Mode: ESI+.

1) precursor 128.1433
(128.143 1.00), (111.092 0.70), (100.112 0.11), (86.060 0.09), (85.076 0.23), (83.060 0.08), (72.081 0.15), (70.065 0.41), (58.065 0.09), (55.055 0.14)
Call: Likely formula C8H17N ([M+H]+, ion C8H18N+). Observed at 62 s.

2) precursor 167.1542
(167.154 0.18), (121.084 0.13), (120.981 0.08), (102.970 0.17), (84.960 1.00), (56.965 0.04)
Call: Ion formula probably C10H19N2+. A better scan would help confirm this. Much of the strong signal is not assigned to this ion. Observed at 62 s.

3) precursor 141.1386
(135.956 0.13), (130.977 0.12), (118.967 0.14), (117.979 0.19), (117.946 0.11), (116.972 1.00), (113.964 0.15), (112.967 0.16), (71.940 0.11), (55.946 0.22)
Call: Ion formula probably C8H17N2+. A better scan would help confirm this. Much of the strong signal is not assigned to this ion. Observed at 63 s.

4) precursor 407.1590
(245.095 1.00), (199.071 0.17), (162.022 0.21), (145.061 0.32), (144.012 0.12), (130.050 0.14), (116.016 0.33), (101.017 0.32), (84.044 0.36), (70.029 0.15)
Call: Ion formula probably C15H27N4O7S+. Observed at 209 s.
Peak assignments: m/z 245.095 C10H17N2O3S+; m/z 199.071 C8H11N2O4+; m/z 162.022 C5H8NO3S+; m/z 145.061 C5H9N2O3+; m/z 144.012 C5H6NO2S+; m/z 130.050 C5H8NO3+; m/z 116.016 C4H6NOS+; m/z 101.017 C3H5N2S+; m/z 84.044 C4H6NO+; m/z 70.029 C3H4NO+

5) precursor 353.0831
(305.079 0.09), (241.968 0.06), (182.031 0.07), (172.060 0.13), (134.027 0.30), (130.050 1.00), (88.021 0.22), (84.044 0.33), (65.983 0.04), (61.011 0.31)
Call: Likely formula C12H20N2O6S2 ([M+H]+, ion C12H21N2O6S2+). Class: Carboxylic acids and derivatives. Observed at 222 s.
Peak assignments: m/z 305.079 C11H17N2O6S+ loss of CH4S; m/z 182.031 C5H12NO2S2+; m/z 172.060 C7H10NO4+; m/z 134.027 C4H8NO2S+; m/z 130.050 C5H8NO3+; m/z 88.021 C3H6NS+; m/z 84.044 C4H6NO+; m/z 61.011 C2H5S+
Ranked candidates for C12H20N2O6S2 [M+H]+: 0.17 CSCSCC(NC(=O)CCC(NC(C)=O)C(=O)O)C(=O)O (in silico); 0.83 something else

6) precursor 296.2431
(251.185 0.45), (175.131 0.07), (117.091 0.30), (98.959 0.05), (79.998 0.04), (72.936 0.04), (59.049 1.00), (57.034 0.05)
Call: Likely formula C14H30O5 ([M+NH4]+, ion C14H34NO5+). Observed at 272 s.
Peak assignments: m/z 251.185 C12H27O5+ loss of C2H7N; m/z 117.091 C6H13O2+; m/z 59.049 C3H7O+; m/z 57.034 C3H5O+
Ranked candidates for C14H30O5 [M+NH4]+: 0.27 CCOCC(C)OCC(C)OCC(C)OCC(C)O; 0.08 2-[2-[2-(2-ethoxypropoxy)propoxy]propoxy]propan-1-ol, CCOC(C)COC(C)COC(C)COC(C)CO; 0.03 CCOCCCOCCCOCCCOCCCO (in silico); 0.62 something else

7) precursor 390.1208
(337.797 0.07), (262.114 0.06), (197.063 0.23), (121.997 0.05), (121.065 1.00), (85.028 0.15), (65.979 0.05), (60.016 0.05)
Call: By mass alone: 121.065 C8H9O+, 85.028 C4H5O2+. No confident formula. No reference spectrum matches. Observed at 286 s.

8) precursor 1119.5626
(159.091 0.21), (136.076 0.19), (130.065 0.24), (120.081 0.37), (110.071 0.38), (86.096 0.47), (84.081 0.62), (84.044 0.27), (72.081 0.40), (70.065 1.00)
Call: By mass alone: 159.091 C10H11N2+, 136.076 C8H10NO+, 130.065 C9H8N+, 120.081 C8H10N+, 110.071 C5H8N3+, 86.096 C5H12N+, 84.081 C5H10N+, 84.044 C4H6NO+, 72.081 C4H10N+, 70.065 C4H8N+. No confident formula. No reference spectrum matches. Observed at 292 s.

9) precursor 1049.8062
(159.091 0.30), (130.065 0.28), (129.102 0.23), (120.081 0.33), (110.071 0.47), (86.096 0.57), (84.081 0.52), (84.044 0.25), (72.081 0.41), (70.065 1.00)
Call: By mass alone: 159.091 C10H11N2+, 130.065 C9H8N+, 129.102 C6H13N2O+, 120.081 C8H10N+, 110.071 C5H8N3+, 86.096 C5H12N+, 84.081 C5H10N+, 84.044 C4H6NO+, 72.081 C4H10N+, 70.065 C4H8N+. No confident formula. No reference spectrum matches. Observed at 292 s.

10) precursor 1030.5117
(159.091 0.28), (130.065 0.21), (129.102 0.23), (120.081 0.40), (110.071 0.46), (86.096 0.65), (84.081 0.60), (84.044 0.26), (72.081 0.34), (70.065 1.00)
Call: By mass alone: 159.091 C10H11N2+, 130.065 C9H8N+, 129.102 C6H13N2O+, 120.081 C8H10N+, 110.071 C5H8N3+, 86.096 C5H12N+, 84.081 C5H10N+, 84.044 C4H6NO+, 72.081 C4H10N+, 70.065 C4H8N+. No confident formula. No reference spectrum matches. Observed at 294 s.

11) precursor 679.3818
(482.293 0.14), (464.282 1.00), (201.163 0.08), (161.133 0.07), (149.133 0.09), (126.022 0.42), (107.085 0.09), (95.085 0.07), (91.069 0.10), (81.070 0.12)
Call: Likely formula C32H55NO11S ([M+NH4]+, ion C32H59N2O11S+). Observed at 296 s.

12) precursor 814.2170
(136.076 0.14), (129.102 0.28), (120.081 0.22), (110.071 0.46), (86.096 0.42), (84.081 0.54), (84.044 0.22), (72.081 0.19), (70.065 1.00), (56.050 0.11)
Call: By mass alone: 136.076 C8H10NO+, 129.102 C6H13N2O+, 120.081 C8H10N+, 110.071 C5H8N3+, 86.096 C5H12N+, 84.081 C5H10N+, 84.044 C4H6NO+, 72.081 C4H10N+, 70.065 C4H8N+, 56.050 C3H6N+. No confident formula. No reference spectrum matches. Observed at 296 s.

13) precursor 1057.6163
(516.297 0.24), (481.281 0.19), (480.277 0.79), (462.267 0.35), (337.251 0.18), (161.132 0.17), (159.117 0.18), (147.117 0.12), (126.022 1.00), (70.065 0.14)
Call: By mass alone: 161.132 C12H17+, 159.117 C12H15+, 147.117 C11H15+, 70.065 C4H8N+. No confident formula. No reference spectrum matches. Observed at 299 s.

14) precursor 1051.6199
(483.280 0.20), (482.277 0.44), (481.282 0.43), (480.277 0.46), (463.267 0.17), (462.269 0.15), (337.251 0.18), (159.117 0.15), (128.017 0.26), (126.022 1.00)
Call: Ion formula probably C48H97N2O18P2+. This spectrum alone may not be enough to confirm it. Observed at 302 s.
Peak assignments: m/z 337.251 C24H33O+; m/z 159.117 C12H15+

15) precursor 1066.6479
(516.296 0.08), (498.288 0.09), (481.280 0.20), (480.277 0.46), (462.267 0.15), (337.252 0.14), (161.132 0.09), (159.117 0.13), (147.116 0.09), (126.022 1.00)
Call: By mass alone: 161.132 C12H17+, 159.117 C12H15+, 147.116 C11H15+. No confident formula. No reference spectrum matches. Observed at 303 s.

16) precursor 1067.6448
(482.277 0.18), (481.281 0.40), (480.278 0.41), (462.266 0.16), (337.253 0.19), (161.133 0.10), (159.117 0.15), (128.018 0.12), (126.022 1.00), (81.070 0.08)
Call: By mass alone: 161.133 C12H17+, 159.117 C12H15+, 81.070 C6H9+. No confident formula. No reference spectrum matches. Observed at 303 s.

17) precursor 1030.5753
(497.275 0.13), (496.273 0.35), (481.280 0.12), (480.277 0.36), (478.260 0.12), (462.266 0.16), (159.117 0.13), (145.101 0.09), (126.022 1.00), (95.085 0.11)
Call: By mass alone: 159.117 C12H15+, 145.101 C11H13+, 95.085 C7H11+. No confident formula. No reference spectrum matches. Observed at 308 s.

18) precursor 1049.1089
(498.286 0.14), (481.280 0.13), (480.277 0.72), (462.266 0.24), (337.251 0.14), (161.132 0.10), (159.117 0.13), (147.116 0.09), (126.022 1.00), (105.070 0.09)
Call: By mass alone: 161.132 C12H17+, 159.117 C12H15+, 147.116 C11H15+, 105.070 C8H9+. No confident formula. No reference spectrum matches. Observed at 310 s.

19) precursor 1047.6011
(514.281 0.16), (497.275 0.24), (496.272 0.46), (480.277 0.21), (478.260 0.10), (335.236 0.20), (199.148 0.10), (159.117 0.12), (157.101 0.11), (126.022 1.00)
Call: By mass alone: 159.117 C12H15+, 157.101 C12H13+. No confident formula. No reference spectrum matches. Observed at 312 s.

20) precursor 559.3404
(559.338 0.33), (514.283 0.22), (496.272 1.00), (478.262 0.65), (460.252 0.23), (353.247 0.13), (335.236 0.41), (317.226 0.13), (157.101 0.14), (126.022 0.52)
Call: Neutral losses: C2H7N to 514.283. By mass alone: 157.101 C12H13+. Ranked ion formulas (unconfirmed): C28H51N2O7S+ 0.16. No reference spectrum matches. Observed at 315 s.

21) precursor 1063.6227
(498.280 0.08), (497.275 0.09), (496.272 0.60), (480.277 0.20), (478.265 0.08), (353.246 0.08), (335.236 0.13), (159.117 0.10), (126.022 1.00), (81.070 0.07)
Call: By mass alone: 159.117 C12H15+, 81.070 C6H9+. No confident formula. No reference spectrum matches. Observed at 317 s.

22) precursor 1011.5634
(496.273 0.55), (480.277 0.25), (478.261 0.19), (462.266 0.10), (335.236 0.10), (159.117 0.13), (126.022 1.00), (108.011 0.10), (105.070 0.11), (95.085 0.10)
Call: By mass alone: 159.117 C12H15+, 105.070 C8H9+, 95.085 C7H11+. No confident formula. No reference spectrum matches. Observed at 318 s.

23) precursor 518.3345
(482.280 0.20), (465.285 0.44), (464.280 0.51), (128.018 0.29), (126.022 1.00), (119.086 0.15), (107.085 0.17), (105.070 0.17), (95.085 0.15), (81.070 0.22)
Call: By mass alone: 119.086 C9H11+, 107.085 C8H11+, 105.070 C8H9+, 95.085 C7H11+, 81.070 C6H9+. No confident formula. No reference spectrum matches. Observed at 318 s.

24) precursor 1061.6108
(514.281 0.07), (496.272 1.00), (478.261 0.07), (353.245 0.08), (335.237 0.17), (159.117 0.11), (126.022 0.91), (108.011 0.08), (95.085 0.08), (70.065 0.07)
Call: By mass alone: 159.117 C12H15+, 95.085 C7H11+, 70.065 C4H8N+. No confident formula. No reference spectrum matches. Observed at 318 s.

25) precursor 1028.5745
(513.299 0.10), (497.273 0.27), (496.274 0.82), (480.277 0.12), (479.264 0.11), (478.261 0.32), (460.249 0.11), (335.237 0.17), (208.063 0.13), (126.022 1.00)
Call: No confident formula. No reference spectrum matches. Observed at 319 s.

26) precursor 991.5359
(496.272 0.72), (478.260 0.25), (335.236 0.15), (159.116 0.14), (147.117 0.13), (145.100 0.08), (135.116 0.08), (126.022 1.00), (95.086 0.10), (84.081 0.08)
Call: Ion formula probably C52H83N2O12S2+. Observed at 319 s.
Peak assignments: m/z 496.272 C26H42NO6S+; m/z 159.116 C12H15+; m/z 147.117 C11H15+; m/z 145.100 C11H13+; m/z 135.116 C10H15+; m/z 126.022 C2H8NO3S+; m/z 95.086 C7H11+; m/z 84.081 C5H10N+

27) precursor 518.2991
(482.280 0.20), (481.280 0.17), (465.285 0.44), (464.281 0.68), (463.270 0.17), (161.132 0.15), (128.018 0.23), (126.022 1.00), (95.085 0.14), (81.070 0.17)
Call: By mass alone: 161.132 C12H17+, 95.085 C7H11+, 81.070 C6H9+. No confident formula. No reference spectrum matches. Observed at 319 s.

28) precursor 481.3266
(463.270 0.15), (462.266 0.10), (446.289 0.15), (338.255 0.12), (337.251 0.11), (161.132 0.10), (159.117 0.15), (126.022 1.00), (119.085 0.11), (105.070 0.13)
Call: Ion formula probably C26H45N2O6+. This ion alone may not settle the call. Observed at 323 s.
Peak assignments: m/z 446.289 C26H40NO5+ loss of H2O + NH3; m/z 338.255 C19H34N2O3+•; m/z 337.251 C24H33O+; m/z 161.132 C12H17+; m/z 159.117 C12H15+; m/z 119.085 C9H11+; m/z 105.070 C8H9+

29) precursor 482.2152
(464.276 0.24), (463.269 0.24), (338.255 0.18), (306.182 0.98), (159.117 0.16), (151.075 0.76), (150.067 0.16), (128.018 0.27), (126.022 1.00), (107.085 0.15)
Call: By mass alone: 159.117 C12H15+, 107.085 C8H11+. No confident formula. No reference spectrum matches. Observed at 326 s.

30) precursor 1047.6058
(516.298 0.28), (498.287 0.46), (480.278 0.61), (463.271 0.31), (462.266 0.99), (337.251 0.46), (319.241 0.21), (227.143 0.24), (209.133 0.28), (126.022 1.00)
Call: No confident formula. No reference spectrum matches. Observed at 334 s.

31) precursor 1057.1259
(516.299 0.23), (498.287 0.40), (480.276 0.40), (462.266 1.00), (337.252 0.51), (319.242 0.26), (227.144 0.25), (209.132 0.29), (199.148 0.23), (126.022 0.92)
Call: No confident formula. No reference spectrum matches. Observed at 340 s.

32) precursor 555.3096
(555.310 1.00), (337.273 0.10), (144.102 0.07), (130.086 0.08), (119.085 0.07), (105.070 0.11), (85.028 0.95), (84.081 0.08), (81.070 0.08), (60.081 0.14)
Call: By mass alone: 144.102 C7H14NO2+, 130.086 C6H12NO2+, 119.085 C9H11+, 105.070 C8H9+, 85.028 C4H5O2+, 84.081 C5H10N+, 81.070 C6H9+, 60.081 C3H10N+. Ranked ion formulas (unconfirmed): C28H47N2O7S+ 0.43. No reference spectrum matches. Observed at 355 s.

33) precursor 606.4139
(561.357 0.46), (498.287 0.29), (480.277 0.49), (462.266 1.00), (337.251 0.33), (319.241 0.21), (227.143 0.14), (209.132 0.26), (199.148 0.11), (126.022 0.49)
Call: Neutral losses: C2H7N to 561.357. No confident formula. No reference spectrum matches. Observed at 364 s.

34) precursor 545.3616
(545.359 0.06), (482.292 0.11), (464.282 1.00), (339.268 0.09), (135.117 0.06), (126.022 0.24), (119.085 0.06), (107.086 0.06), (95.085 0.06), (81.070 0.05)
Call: Likely formula C28H49NO6S ([M+NH4]+, ion C28H53N2O6S+). Observed at 381 s.
Peak assignments: m/z 545.359 precursor; m/z 482.292 C26H44NO5S+ loss of C2H9NO; m/z 464.282 C26H42NO4S+ loss of C2H11NO2; m/z 135.117 C10H15+; m/z 126.022 C2H8NO3S+; m/z 119.085 C9H11+; m/z 107.086 C8H11+; m/z 95.085 C7H11+; m/z 81.070 C6H9+
Ranked candidates for C28H49NO6S [M+NH4]+: 0.07 CCOC1CCC2(C)C(C1)CC(O)C1C2CCC2(C)C(C(C)CCC(=O)NCCS(=O)(=O)O)CCC12; 0.06 CCOC1CC2CC(O)CCC2(C)C2CCC3(C)C(C(C)CCC(=O)NCCS(=O)(=O)O)CCC3C12; 0.05 CCOS(=O)(=O)CCNC(=O)CCC(C)C1CCC2C3C(O)CC4CC(O)CCC4(C)C3CCC12C; 0.03 COC1CCC2(C)C(C1)CC(OC)C1C2CCC2(C)C(C(C)CCC(=O)NCCS(=O)(=O)O)CCC12; 0.79 something else

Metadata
Organism or sample type: Mus musculus
Mass spectrometer: Q Exactive
Extract: 70% methanol
Genotype: wild type
Material: gallbladder
Study: BAAT knockout mouse metabolome
